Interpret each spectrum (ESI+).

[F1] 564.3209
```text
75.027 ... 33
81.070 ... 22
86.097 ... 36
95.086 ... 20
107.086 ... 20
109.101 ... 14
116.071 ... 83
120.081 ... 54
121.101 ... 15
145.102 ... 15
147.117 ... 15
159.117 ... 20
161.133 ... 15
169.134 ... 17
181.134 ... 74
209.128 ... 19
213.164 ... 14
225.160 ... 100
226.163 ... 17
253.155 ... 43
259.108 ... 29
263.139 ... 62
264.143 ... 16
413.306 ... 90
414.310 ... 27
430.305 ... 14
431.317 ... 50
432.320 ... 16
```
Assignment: The ion is C27H50NO9S+. A better scan would help confirm this. Retention time: 3.7 min.

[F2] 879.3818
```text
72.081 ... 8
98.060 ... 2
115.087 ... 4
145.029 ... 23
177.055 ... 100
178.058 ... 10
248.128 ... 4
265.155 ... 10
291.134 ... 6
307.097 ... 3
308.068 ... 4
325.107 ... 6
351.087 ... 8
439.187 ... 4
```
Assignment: Tentative composition C48H55N4O12+. Retention time: 3.7 min.
Assigned peaks: 439.187 C24H27N2O6+ | 351.087 C20H15O6+ | 325.107 C19H17O5+ | 291.134 C15H19N2O4+ | 265.155 C14H21N2O3+ | 177.055 C10H9O3+ | 145.029 C9H5O2+ | 72.081 C4H10N+

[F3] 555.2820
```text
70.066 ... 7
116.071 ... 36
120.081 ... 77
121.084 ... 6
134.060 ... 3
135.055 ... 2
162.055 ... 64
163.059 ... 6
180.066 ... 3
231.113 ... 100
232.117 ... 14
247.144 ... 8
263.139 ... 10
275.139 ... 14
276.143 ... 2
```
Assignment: Tentative composition C29H39N4O7+. Retention time: 3.7 min.
Assigned peaks: 275.139 C15H19N2O3+ | 263.139 C14H19N2O3+ | 247.144 C14H19N2O2+ | 231.113 C13H15N2O2+ | 162.055 C9H8NO2+ | 120.081 C8H10N+ | 116.071 C5H10NO2+ | 70.066 C4H8N+

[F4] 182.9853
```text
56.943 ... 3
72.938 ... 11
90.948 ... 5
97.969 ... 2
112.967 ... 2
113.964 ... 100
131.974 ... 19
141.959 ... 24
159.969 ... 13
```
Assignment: Reads as inorganic or metal-containing ion. Retention time: 3.7 min.

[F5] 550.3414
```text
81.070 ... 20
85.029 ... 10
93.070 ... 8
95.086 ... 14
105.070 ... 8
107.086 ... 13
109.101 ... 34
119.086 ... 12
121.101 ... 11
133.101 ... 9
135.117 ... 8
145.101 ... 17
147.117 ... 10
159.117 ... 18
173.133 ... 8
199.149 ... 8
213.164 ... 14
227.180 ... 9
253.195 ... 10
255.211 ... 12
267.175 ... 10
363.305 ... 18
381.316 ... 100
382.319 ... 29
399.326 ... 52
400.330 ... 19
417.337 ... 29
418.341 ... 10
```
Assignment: Likely formula C27H48O8S ([M+NH4]+, ion C27H52NO8S+). Retention time: 3.7 min.

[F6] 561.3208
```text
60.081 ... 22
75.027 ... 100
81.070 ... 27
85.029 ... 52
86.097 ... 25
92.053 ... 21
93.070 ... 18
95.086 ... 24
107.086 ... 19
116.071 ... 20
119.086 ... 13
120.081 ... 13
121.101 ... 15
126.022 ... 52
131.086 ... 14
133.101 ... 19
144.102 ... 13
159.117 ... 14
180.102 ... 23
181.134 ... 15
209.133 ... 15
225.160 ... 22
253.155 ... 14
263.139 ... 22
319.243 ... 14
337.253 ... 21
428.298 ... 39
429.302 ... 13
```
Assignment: By mass alone: 159.117 C12H15+, 144.102 C7H14NO2+, 133.101 C10H13+, 131.086 C10H11+, 121.101 C9H13+, 120.081 C8H10N+, 119.086 C9H11+, 116.071 C5H10NO2+, 107.086 C8H11+, 95.086 C7H11+, 93.070 C7H9+, 86.097 C5H12N+, 85.029 C4H5O2+, 81.070 C6H9+, 60.081 C3H10N+. Possible markers: 86.097 (leucine or isoleucine immonium), 85.029 (the acylcarnitine marker). Formula candidates: C27H49N2O8S+ 0.22. Retention time: 3.7 min.

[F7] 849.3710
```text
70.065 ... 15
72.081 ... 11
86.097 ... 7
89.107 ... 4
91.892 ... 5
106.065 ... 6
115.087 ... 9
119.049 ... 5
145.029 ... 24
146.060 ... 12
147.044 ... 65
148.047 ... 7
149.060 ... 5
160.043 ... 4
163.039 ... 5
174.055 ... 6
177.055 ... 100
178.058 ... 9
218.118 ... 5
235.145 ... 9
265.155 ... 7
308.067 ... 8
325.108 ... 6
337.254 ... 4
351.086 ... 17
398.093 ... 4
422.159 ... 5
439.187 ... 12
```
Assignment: Tentative composition C47H53N4O11+. Retention time: 3.7 min.
Assigned peaks: 439.187 C24H27N2O6+ | 351.086 C20H15O6+ | 308.067 C16H10N3O4+ | 265.155 C14H21N2O3+ | 235.145 C13H19N2O2+ | 218.118 C13H16NO2+ | 177.055 C10H9O3+ | 174.055 C10H8NO2+ | 163.039 C9H7O3+ | 149.060 C9H9O2+ | 147.044 C9H7O2+ | 146.060 C9H8NO+ | 145.029 C9H5O2+ | 119.049 C8H7O+ | 115.087 C5H11N2O+ | 106.065 C7H8N+ | 86.097 C5H12N+ | 72.081 C4H10N+ | 70.065 C4H8N+

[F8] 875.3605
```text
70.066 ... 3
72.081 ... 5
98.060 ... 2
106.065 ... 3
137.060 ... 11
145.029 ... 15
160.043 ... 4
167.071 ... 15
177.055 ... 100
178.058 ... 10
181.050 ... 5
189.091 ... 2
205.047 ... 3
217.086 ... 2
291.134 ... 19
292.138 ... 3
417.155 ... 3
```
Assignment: By mass alone: 167.071 C9H11O3+, 137.060 C8H9O2+. Retention time: 3.7 min.

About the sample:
Organism: Mus musculus
Mass spectrometer: Q Exactive
Material: feces
Method: C18 positive mode DDA Q Exactive
Project: Maternal Infant Mouse Antibiotics
Tags: antibiotics, milk
Repository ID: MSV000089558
